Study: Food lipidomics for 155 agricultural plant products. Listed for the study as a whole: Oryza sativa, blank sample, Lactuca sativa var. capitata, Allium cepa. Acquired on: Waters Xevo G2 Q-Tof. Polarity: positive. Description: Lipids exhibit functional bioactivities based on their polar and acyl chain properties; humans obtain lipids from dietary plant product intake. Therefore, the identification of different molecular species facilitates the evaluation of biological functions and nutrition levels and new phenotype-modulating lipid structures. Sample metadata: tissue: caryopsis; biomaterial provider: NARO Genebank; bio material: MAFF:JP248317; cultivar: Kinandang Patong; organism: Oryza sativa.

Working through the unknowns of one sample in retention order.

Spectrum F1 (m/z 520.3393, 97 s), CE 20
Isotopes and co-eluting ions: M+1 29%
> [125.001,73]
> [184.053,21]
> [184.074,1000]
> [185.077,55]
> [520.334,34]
Probably LPC 18:2, C26H50NO7P, as [M+H]+. Confidence 0.84.
Peaks: 125.001: C2H6O4P+ | 184.074: C5H15NO4P+

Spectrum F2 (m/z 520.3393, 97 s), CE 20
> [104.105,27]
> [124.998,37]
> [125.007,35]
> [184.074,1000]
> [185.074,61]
C26H51NO7P+; most likely C26H50NO7P as [M+H]+. No structure assigned. Likely class: Glycerophospholipids. Confidence 0.97.
Peaks: 184.074: C5H15NO4P+

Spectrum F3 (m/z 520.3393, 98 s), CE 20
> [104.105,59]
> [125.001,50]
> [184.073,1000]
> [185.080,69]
Ion formula C26H51NO7P+; adduct and structure open. This scan alone may not settle the call.

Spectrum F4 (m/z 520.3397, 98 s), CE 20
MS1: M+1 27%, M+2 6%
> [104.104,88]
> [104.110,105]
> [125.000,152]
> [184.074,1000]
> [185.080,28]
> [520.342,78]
C26H51NO7P+; most likely C26H50NO7P as [M+H]+. No structure assigned. Likely class: Glycerophospholipids. Confidence 0.96.
Peaks: 125.000: C2H6O4P+ | 184.074: C5H15NO4P+ | 520.342: C26H51NO7P+ precursor

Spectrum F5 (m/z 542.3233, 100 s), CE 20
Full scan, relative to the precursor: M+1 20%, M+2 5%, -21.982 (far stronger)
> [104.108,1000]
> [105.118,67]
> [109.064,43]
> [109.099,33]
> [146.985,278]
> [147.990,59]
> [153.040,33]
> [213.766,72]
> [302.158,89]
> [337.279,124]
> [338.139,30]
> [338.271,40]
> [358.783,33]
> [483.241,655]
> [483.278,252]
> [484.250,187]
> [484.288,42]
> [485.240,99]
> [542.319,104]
C26H50NNaO7P+; most likely C26H50NO7P as [M+Na]+. No structure assigned. Likely class: Glycerophospholipids. This scan alone may not settle the call. Confidence 0.92.
Peaks: 104.108: C5H14NO+ | 109.064: C5H10NaO+ | 146.985: C4H4O4P+ | 337.279: C24H35N+• | 338.271: C20H36NO3+ | 542.319: C26H50NNaO7P+ precursor

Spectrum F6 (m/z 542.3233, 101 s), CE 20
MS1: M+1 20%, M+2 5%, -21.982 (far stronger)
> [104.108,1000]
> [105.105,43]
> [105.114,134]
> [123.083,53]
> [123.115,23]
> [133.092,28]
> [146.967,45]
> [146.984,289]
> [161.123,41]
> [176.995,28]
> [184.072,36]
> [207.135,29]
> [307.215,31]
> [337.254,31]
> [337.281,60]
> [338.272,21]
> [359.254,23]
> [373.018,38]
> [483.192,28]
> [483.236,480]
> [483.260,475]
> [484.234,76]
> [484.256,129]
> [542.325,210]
C26H50NNaO7P+; most likely C26H50NO7P as [M+Na]+. No structure assigned. Likely class: Glycerophospholipids. This scan alone may not settle the call. Confidence 0.92.
Peaks: 104.108: C5H14NO+ | 146.984: C2H5NaO4P+ | 542.325: C26H50NNaO7P+ precursor

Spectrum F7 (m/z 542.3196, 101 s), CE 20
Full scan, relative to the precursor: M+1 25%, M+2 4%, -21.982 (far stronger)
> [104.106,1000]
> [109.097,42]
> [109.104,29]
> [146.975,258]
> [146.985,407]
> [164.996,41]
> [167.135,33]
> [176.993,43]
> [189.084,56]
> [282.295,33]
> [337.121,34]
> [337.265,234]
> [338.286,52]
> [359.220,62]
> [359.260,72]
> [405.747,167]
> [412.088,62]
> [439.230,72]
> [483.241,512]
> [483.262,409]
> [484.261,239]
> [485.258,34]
Best ion formula, uncertain: C28H49NO7P+. This scan alone may not settle the call.

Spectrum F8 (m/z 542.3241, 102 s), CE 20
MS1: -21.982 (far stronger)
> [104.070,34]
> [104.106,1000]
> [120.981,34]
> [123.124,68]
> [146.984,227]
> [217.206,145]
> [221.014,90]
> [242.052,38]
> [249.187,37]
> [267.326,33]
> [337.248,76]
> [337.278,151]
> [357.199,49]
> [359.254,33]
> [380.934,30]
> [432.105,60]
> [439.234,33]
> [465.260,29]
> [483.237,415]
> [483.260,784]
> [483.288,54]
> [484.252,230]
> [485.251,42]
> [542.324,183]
Best ion formula, uncertain: C28H49NO7P+. This scan alone may not settle the call.

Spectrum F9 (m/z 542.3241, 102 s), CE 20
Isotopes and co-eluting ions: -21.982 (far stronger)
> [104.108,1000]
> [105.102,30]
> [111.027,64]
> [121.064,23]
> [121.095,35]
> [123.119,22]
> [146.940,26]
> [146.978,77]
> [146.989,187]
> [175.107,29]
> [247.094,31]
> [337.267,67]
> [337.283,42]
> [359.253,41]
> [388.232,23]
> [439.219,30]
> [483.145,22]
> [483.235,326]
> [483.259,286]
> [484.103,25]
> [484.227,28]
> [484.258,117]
A weak lead: LPC 20:5, C28H48NO7P, [M+H]+. This scan alone may not settle the call. Confidence 0.68.
Peaks: 104.108: C5H14NO+

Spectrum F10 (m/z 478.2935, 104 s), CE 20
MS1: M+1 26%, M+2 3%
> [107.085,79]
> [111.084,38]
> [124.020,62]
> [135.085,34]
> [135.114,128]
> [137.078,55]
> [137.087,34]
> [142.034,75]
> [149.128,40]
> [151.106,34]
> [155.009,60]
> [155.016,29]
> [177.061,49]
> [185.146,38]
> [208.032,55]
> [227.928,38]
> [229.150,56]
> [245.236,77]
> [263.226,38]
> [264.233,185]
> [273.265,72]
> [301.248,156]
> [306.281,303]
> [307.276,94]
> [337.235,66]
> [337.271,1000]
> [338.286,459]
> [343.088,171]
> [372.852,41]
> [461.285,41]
Ion formula C23H45NO7P+; adduct and structure open. This scan alone may not settle the call.

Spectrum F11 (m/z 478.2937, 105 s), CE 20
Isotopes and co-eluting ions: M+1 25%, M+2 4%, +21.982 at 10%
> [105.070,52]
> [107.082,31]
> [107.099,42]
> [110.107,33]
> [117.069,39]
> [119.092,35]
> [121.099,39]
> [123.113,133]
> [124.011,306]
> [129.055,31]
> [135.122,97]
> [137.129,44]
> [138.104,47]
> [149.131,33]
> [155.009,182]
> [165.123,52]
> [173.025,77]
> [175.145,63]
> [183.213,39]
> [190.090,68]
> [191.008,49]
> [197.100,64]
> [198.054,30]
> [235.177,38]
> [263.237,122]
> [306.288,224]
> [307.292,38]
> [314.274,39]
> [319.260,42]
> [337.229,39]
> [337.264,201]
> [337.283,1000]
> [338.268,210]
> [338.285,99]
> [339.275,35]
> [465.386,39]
Best ion formula, uncertain: C23H45NO7P+.

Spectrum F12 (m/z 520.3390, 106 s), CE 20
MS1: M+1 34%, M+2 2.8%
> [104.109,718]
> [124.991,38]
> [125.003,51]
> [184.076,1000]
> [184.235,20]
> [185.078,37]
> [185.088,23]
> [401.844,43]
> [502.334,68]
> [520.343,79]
C26H51NO7P+; most likely C26H50NO7P as [M+H]+. No structure assigned. Likely class: Glycerophospholipids. This scan alone may not settle the call. Confidence 0.91.
Peaks: 184.076: C12H10NO+ | 502.334: C26H49NO6P+ loss of H2O | 520.343: C26H51NO7P+ precursor

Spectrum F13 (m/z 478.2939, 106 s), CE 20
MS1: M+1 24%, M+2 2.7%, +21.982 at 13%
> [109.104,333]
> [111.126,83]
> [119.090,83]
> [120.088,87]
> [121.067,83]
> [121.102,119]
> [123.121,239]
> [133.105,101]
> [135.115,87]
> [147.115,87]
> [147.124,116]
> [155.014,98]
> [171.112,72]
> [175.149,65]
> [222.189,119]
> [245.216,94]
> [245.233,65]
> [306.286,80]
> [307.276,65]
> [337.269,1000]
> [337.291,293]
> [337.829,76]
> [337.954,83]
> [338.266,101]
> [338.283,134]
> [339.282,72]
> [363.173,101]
A weak lead: LPE 18:2, C23H44NO7P, [M+H]+. Confidence 0.58.
Peaks: 121.102: C9H13+ | 175.149: C13H19+ | 338.283: C17H41NO3P+

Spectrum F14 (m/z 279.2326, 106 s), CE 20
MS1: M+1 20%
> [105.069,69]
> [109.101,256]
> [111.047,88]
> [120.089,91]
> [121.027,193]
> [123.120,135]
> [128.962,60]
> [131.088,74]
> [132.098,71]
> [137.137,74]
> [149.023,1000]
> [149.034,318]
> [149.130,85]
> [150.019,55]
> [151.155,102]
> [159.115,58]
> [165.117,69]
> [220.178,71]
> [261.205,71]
Best ion formula, uncertain: C18H31O2+. Another ion of the same compound would help confirm this. Much of the strong signal is not assigned to this ion.

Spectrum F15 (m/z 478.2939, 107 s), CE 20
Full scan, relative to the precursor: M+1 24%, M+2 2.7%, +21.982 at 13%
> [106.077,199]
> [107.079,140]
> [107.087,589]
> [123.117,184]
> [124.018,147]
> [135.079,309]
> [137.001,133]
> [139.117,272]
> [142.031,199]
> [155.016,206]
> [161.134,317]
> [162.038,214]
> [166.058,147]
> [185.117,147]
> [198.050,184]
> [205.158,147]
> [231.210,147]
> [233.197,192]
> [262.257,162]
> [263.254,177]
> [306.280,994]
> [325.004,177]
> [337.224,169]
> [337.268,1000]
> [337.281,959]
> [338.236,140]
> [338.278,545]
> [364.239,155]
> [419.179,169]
Ion formula C23H45NO7P+; adduct and structure open. This scan alone may not settle the call.

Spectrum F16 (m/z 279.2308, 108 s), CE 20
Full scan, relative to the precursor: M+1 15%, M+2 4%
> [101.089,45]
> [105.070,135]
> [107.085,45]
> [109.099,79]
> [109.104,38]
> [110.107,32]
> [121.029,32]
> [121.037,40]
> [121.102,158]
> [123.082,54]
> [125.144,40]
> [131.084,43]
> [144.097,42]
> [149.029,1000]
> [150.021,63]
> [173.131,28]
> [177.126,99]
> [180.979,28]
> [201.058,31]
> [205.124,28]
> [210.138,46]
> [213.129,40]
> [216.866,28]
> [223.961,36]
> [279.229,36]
Best ion formula, uncertain: C18H31O2+. Another ion of the same compound would help confirm this. Much of the strong signal is not assigned to this ion.
